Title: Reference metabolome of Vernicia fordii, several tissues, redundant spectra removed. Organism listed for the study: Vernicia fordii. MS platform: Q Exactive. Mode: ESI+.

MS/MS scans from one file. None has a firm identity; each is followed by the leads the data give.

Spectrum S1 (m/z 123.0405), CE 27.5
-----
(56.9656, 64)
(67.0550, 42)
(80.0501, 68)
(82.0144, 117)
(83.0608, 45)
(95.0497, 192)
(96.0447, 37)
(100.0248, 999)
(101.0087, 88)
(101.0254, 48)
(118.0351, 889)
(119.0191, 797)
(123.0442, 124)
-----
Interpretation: Probably not a sample metabolite as such: magnesium adduct ion, MgC4H7N2O+.

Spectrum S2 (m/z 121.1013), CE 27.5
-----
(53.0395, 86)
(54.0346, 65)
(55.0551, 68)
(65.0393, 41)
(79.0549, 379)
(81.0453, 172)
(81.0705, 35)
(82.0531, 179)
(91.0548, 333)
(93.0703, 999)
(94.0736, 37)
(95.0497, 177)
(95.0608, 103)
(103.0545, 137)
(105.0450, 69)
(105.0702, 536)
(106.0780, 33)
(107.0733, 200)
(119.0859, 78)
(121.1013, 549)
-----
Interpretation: Tentative composition C9H13+. This spectrum alone may not be enough to confirm it.
Annotated peaks: m/z 121.1013 C9H13+ (precursor); m/z 105.0702 C8H9+; m/z 93.0703 C7H9+; m/z 91.0548 C7H7+; m/z 79.0549 C6H7+; m/z 65.0393 C5H5+; m/z 55.0551 C4H7+; m/z 53.0395 C4H5+

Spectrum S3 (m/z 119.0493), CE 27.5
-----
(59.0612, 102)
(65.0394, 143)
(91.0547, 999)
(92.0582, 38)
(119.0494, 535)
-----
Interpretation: The ion is C8H7O+.
Candidates, with the chance of each: Phenylacetic acid, O=C(O)Cc1ccccc1 as [M+H-H2O]+ (30%); 4-ethenylidenecyclohexa-2,5-dien-1-one, C=C=C1C=CC(=O)C=C1 as [M+H]+ (4%); other (66%)
Annotated peaks: m/z 119.0494 C8H7O+ (precursor); m/z 91.0547 C7H7+; m/z 65.0394 C5H5+

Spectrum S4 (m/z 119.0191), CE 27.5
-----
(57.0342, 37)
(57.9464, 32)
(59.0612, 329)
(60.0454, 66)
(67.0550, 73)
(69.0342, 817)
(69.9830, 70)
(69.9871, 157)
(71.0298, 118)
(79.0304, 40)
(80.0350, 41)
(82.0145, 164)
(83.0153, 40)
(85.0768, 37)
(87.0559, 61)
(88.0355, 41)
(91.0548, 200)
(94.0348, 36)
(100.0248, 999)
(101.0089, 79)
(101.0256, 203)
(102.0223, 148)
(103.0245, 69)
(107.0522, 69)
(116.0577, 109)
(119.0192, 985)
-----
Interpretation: Probably not a sample metabolite as such: magnesium adduct ion, MgC2H7O4+.

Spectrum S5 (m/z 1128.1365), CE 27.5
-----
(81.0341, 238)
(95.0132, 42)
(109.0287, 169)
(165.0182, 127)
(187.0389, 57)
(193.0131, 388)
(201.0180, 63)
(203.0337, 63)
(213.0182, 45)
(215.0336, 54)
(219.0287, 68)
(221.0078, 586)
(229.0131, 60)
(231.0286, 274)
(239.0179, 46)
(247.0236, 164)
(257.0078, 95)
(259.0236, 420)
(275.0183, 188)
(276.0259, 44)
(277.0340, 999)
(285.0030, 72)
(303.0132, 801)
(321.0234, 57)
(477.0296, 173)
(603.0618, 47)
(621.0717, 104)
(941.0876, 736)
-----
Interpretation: Low-mass fragments fit 109.0287 C6H5O2+, 81.0341 C5H5O+.

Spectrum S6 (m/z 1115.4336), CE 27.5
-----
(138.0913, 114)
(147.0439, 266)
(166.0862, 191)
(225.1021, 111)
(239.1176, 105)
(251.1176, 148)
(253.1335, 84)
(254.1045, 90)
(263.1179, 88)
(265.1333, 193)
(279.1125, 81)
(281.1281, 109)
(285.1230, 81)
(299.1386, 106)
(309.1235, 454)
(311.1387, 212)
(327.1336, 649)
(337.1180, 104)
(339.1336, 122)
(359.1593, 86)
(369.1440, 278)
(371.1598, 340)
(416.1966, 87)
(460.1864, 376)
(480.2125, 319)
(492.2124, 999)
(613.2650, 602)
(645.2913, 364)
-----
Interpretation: Tentative composition C56H67N4O20+.
Annotated peaks: m/z 492.2124 C27H30N3O6+; m/z 480.2125 C26H30N3O6+; m/z 460.1864 C26H26N3O5+; m/z 416.1966 C25H26N3O3+; m/z 371.1598 C20H23N2O5+; m/z 369.1440 C20H21N2O5+; m/z 359.1593 C19H23N2O5+; m/z 339.1336 C19H19N2O4+; m/z 337.1180 C19H17N2O4+; m/z 327.1336 C18H19N2O4+; m/z 311.1387 C18H19N2O3+; m/z 309.1235 C18H17N2O3+; m/z 299.1386 C17H19N2O3+; m/z 285.1230 C16H17N2O3+; m/z 281.1281 C17H17N2O2+; m/z 279.1125 C17H15N2O2+; m/z 265.1333 C17H17N2O+; m/z 263.1179 C17H15N2O+; m/z 253.1335 C16H17N2O+; m/z 251.1176 C16H15N2O+; m/z 239.1176 C15H15N2O+; m/z 225.1021 C14H13N2O+; m/z 166.0862 C9H12NO2+; m/z 147.0439 C9H7O2+; m/z 138.0913 C8H12NO+

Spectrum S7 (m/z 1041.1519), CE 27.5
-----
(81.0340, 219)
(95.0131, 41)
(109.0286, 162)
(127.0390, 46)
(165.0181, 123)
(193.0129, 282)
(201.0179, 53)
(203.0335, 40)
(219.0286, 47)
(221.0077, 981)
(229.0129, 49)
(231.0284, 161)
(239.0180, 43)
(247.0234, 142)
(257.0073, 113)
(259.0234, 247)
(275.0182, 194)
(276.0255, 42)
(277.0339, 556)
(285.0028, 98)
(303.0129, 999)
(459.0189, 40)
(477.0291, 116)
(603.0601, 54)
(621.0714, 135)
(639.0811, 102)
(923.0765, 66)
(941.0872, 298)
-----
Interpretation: Low-mass fragments fit 109.0286 C6H5O2+, 81.0340 C5H5O+.

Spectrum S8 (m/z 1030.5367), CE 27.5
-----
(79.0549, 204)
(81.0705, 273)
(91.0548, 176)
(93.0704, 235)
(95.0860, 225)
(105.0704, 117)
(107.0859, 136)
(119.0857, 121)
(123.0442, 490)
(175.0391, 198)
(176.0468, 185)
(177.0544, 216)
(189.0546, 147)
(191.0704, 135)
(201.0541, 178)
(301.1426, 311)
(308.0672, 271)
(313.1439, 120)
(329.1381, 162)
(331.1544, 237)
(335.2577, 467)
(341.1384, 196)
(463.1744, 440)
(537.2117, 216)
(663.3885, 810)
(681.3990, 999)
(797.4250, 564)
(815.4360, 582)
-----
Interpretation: Low-mass fragments fit 123.0442 C7H7O2+, 119.0857 C9H11+, 107.0859 C8H11+, 105.0704 C8H9+, 95.0860 C7H11+, 93.0704 C7H9+, 91.0548 C7H7+, 81.0705 C6H9+, 79.0549 C6H7+.

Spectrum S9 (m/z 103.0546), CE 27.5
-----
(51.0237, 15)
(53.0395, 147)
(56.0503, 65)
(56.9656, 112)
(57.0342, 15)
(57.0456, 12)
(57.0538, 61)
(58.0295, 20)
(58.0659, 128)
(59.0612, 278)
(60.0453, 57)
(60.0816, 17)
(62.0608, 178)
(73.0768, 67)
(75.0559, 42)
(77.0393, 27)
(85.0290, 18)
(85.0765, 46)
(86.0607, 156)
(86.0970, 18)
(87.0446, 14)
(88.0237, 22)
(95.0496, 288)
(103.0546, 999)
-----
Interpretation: Tentative composition C8H7+. This spectrum alone may not be enough to confirm it.
